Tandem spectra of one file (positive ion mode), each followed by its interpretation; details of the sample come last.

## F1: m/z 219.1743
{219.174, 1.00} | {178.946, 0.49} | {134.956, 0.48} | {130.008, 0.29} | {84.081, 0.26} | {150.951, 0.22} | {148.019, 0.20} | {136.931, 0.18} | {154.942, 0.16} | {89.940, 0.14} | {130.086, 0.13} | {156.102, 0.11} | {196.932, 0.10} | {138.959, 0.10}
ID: No confident formula. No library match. It comes off at 738 s.

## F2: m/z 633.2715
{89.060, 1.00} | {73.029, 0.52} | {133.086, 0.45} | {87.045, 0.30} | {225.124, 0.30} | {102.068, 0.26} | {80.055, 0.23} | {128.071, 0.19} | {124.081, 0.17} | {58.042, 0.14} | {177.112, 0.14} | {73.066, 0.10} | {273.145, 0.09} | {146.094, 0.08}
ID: Small ions: 133.086 C6H13O3+, 128.071 C6H10NO2+, 89.060 C4H9O2+, 87.045 C4H7O2+. Often a marker: 133.086 (polyethylene glycol unit), 89.060 (polyethylene glycol unit); isomers are possible. No confident formula. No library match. It comes off at 738 s.

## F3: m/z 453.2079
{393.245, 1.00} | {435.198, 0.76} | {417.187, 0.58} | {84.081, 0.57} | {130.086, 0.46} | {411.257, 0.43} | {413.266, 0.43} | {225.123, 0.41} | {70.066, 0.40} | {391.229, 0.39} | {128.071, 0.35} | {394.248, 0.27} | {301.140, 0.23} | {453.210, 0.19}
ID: Best ion formula, uncertain: C18H33N2O11+. This ion alone may not settle the call. Estimated probability 0.55. It comes off at 739 s.
Assigned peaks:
70.066: C4H8N+
84.081: C5H10N+
128.071: C6H10NO2+
130.086: C6H12NO2+
301.140: C13H21N2O6+ (loss of C5H12O5)
417.187: C18H29N2O9+ (loss of 2 H2O)
435.198: C18H31N2O10+ (loss of H2O)
453.210: precursor

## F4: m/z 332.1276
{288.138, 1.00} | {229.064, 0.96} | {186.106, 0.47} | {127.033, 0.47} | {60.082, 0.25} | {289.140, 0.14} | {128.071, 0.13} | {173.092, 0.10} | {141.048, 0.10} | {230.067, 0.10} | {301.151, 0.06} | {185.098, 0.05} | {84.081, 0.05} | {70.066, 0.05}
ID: Best ion formula, uncertain: C13H22N3O5S+. Estimated probability 0.78. It comes off at 741 s.
Assigned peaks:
60.082: C3H10N+
70.066: C4H8N+
84.081: C5H10N+
127.033: C5H7N2S+
128.071: C6H10NO2+
141.048: C6H9N2S+ (loss of C7H13NO5)
173.092: C7H13N2O3+ (loss of C6H9NO2S)
186.106: C8H16N3S+ (loss of C5H6O5)
229.064: C9H13N2O3S+ (loss of C4H9NO2)
288.138: C12H22N3O3S+ (loss of CO2)

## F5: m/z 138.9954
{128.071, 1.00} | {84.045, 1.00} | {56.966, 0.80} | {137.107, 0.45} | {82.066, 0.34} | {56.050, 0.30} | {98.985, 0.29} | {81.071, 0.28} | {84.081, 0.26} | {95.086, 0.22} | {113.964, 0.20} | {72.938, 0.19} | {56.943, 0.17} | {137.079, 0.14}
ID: No confident formula. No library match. It comes off at 741 s.

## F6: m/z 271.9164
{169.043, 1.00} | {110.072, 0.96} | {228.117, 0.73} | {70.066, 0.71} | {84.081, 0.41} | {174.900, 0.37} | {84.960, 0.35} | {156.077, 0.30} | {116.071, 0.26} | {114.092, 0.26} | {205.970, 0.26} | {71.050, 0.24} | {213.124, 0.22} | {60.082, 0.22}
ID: No confident formula. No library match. It comes off at 743 s.

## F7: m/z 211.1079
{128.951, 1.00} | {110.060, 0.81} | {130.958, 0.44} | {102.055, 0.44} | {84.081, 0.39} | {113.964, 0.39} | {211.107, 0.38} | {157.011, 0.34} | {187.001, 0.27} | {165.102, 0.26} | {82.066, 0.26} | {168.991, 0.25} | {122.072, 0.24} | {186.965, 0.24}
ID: Best ion formula, uncertain: C10H15N2O3+. This spectrum alone may not be enough to confirm it. Some main peaks are unassigned, so the spectrum may be mixed. It comes off at 744 s.

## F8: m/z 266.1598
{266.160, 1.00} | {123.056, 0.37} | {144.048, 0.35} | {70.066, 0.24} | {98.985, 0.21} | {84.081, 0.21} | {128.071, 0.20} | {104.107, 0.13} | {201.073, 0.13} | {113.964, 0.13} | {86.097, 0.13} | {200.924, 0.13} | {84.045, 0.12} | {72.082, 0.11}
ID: Precursor loses C6H10O5 to 104.107, C6H12O6 to 86.097. Small ions: 123.056 C6H7N2O+, 104.107 C5H14NO+, 84.081 C5H10N+, 84.045 C4H6NO+. Often a marker: 104.107 (choline), 84.081 (lysine or pipecolate immonium), 84.045 (glutamate or glutamine fragment); isomers are possible. No confident formula. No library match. It comes off at 745 s.

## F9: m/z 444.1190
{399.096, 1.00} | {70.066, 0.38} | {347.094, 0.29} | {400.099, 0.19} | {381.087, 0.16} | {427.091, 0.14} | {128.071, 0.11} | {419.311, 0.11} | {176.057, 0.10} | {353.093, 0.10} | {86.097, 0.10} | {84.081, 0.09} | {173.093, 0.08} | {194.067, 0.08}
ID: Small ions: 128.071 C6H10NO2+, 86.097 C5H12N+, 84.081 C5H10N+. No confident formula. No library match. It comes off at 745 s.

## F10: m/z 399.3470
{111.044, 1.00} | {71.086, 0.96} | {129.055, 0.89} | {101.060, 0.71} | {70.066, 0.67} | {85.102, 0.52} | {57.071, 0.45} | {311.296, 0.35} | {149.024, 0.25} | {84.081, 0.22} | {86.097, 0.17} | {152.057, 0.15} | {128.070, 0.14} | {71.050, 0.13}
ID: Small ions: 129.055 C6H9O3+, 128.070 C6H10NO2+, 111.044 C6H7O2+, 101.060 C5H9O2+, 86.097 C5H12N+, 85.102 C6H13+, 84.081 C5H10N+. Often a marker: 86.097 (leucine or isoleucine immonium), 84.081 (lysine or pipecolate immonium); isomers are possible. No confident formula. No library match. It comes off at 746 s.

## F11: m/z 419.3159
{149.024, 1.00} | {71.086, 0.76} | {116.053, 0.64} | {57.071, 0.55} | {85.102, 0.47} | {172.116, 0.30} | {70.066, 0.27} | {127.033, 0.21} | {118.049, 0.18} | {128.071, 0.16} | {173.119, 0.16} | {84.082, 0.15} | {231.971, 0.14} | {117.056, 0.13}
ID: Small ions: 128.071 C6H10NO2+. No confident formula. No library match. It comes off at 747 s.

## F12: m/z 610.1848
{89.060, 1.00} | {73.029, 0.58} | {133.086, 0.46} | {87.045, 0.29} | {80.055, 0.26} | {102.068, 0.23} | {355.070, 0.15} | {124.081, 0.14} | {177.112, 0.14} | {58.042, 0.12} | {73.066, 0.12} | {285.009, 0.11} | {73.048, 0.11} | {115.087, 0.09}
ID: Small ions: 133.086 C6H13O3+, 115.087 C5H11N2O+, 89.060 C4H9O2+, 87.045 C4H7O2+. Often a marker: 133.086 (polyethylene glycol unit), 89.060 (polyethylene glycol unit); isomers are possible. No confident formula. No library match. It comes off at 748 s.

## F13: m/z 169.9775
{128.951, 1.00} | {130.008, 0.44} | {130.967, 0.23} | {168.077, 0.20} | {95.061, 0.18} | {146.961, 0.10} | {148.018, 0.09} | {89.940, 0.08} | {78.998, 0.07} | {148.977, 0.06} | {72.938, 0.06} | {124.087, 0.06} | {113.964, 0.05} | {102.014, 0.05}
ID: Likely inorganic or metal-containing ion. Estimated probability 0.80. It comes off at 749 s.

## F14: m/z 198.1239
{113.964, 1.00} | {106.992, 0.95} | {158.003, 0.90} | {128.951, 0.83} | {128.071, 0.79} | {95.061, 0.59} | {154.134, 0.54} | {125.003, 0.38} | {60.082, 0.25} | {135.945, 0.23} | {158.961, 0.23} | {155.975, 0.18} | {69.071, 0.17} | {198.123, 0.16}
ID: Best ion formula, uncertain: C9H16N3O2+. Some main peaks are unassigned, so the spectrum may be mixed. It comes off at 749 s.

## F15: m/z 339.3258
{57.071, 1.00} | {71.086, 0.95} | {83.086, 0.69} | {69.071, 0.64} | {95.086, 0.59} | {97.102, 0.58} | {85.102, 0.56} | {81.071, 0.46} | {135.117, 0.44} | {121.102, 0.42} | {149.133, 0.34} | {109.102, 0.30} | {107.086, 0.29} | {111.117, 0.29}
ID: Small ions: 135.117 C10H15+, 121.102 C9H13+, 111.117 C8H15+, 109.102 C8H13+, 107.086 C8H11+, 97.102 C7H13+, 95.086 C7H11+, 85.102 C6H13+, 83.086 C6H11+, 81.071 C6H9+. No confident formula. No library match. It comes off at 753 s.

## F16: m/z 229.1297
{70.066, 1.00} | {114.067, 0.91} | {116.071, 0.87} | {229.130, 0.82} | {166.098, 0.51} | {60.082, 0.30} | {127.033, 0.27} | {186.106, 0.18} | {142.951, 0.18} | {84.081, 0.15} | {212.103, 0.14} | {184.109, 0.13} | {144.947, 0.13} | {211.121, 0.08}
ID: Tentatively CC1NC(=NCCCC(N)C(=O)O)N=C1O (C9H16N4O3, [M+H]+). Class: Carboxylic acids and derivatives. Estimated probability 0.68. It comes off at 754 s.
Assigned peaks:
60.082: C3H10N+ (loss of C6H7N3O3)
70.066: C4H8N+ (loss of C5H9N3O3)
84.081: C5H10N+ (loss of C4H7N3O3)
114.067: C4H8N3O+ (loss of C5H9NO2)
116.071: C5H10NO2+ (loss of C4H7N3O)
166.098: C8H12N3O+ (loss of CH5NO2)
184.109: C8H14N3O2+ (loss of CH3NO)
212.103: C9H14N3O3+ (loss of NH3)
229.130: precursor
Candidates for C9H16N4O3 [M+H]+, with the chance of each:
CC1NC(=NCCCC(N)C(=O)O)N=C1O (68%)
Cc1[nH]c(NC(CCCN)C(=O)O)nc1O (3%)
not listed (29%)

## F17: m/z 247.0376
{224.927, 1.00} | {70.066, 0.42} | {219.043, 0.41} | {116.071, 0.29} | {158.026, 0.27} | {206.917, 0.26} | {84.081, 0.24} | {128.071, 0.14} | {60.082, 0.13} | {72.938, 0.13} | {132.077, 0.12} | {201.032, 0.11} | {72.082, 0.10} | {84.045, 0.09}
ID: Precursor loses CO to 219.043, CH2O2 to 201.032. Small ions: 128.071 C6H10NO2+, 116.071 C5H10NO2+, 84.081 C5H10N+, 84.045 C4H6NO+. Often a marker: 84.081 (lysine or pipecolate immonium); isomers are possible. No confident formula. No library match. It comes off at 754 s.

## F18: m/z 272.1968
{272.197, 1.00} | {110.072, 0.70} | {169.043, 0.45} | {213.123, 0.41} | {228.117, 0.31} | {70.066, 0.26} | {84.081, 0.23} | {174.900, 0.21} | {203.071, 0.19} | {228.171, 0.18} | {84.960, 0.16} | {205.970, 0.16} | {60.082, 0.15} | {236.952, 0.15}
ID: Best ion formula, uncertain: C13H26N3O3+. This spectrum alone may not be enough to confirm it. Estimated probability 0.72. It comes off at 755 s.
Assigned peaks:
60.082: C3H10N+
70.066: C4H8N+
84.081: C5H10N+ (loss of C8H16N2O3)
110.072: C5H8N3+ (loss of C8H18O3)
213.123: C10H17N2O3+ (loss of C3H9N)
228.171: C11H22N3O2+ (loss of C2H4O)
272.197: precursor

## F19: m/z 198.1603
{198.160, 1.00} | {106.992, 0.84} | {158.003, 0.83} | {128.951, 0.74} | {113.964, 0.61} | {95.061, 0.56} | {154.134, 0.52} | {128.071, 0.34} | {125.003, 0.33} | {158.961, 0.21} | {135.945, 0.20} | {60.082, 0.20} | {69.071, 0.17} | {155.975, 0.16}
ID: Small ions: 154.134 C8H16N3+, 95.061 C5H7N2+. No confident formula. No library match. It comes off at 755 s.

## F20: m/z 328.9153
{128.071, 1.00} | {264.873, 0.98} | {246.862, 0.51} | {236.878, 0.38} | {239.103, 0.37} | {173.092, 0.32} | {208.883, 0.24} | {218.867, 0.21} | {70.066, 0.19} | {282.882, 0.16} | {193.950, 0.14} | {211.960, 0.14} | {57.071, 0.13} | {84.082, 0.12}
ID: Small ions: 128.071 C6H10NO2+. No confident formula. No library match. It comes off at 756 s.

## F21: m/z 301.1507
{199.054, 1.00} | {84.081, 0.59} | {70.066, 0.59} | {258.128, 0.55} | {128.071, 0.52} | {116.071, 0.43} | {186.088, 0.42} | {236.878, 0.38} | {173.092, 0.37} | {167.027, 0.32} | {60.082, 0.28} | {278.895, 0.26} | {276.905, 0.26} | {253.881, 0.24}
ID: Likely formula C12H20N4O5 ([M+H]+, ion C12H21N4O5+). Estimated probability 0.79. It comes off at 756 s.
Assigned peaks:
60.082: C3H10N+
70.066: C4H8N+
84.081: C5H10N+
116.071: C5H10NO2+ (loss of C7H11N3O3)
128.071: C6H10NO2+ (loss of C6H11N3O3)
173.092: C7H13N2O3+ (loss of C5H8N2O2)
186.088: C7H12N3O3+ (loss of C5H9NO2)

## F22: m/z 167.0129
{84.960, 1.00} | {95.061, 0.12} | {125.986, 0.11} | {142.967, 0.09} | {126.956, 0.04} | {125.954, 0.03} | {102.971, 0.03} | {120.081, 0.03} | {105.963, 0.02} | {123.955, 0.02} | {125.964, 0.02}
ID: Likely inorganic or metal-containing ion. Estimated probability 0.80. It comes off at 762 s.

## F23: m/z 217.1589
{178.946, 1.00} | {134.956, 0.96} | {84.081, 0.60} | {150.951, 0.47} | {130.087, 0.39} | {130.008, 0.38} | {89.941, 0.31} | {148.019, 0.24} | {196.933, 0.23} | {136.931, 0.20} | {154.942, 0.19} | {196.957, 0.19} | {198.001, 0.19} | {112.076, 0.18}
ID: No confident formula. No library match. It comes off at 762 s.

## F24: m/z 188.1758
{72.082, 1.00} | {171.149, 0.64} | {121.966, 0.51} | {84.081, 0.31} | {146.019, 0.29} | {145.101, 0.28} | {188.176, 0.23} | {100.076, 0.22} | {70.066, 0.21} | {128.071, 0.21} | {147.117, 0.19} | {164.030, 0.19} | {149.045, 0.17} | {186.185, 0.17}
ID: Likely formula C9H21N3O ([M+H]+, ion C9H22N3O+). Some main peaks are unassigned, so the spectrum may be mixed. It comes off at 763 s.

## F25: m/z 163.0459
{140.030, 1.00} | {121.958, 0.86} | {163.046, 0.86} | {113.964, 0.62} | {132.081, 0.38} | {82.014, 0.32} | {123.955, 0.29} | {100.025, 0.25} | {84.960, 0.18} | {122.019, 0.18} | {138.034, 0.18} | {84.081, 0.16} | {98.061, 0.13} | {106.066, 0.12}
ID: No confident formula. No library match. It comes off at 768 s.

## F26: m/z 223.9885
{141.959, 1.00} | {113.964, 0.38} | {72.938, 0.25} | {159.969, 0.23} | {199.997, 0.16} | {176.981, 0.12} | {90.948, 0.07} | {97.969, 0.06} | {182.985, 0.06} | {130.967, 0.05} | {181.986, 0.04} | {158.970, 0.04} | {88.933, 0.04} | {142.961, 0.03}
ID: Likely inorganic or metal-containing ion. Estimated probability 0.80. It comes off at 768 s.

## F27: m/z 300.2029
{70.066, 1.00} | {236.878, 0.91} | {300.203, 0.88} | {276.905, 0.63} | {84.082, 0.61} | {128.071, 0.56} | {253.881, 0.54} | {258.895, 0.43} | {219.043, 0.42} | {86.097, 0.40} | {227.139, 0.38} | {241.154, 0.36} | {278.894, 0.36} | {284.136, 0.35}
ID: No confident formula. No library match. It comes off at 769 s.

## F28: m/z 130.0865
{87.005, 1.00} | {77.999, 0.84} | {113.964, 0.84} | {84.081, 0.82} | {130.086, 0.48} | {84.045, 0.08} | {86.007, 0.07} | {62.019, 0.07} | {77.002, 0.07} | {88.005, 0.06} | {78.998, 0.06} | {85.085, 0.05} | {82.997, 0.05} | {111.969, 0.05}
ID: Likely formula C6H11NO2 ([M+H]+, ion C6H12NO2+). Some main peaks are unassigned, so the spectrum may be mixed. It comes off at 769 s.

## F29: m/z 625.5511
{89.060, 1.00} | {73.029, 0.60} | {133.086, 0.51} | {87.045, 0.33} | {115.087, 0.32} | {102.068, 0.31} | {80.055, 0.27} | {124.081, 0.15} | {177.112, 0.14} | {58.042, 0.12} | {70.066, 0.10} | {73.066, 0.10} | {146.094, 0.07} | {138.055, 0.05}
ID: Best ion formula, uncertain: C37H73N2O5+. This spectrum alone may not be enough to confirm it. Estimated probability 0.63. It comes off at 771 s.
Assigned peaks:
70.066: C4H8N+
73.029: C3H5O2+
73.066: C4H9O+
87.045: C4H7O2+
115.087: C5H11N2O+
138.055: C7H8NO2+

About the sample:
Organism or sample type: Streptomyces nojiriensis
Acquired on: Q Exactive HF
Sample: material: culture extract; genome: CP071139; genotype: wild type; strain: JCM 3382
Study: LC-MS/MS analaysis of Streptomyces nojiriensis JCM 3382 for secondary metabolite screening
Keywords: Streptomyces nojiriensis JCM 3382, antibiotics, nojirimycin, biosynthetic gene cluster, secondary metabolism, comparative genomics
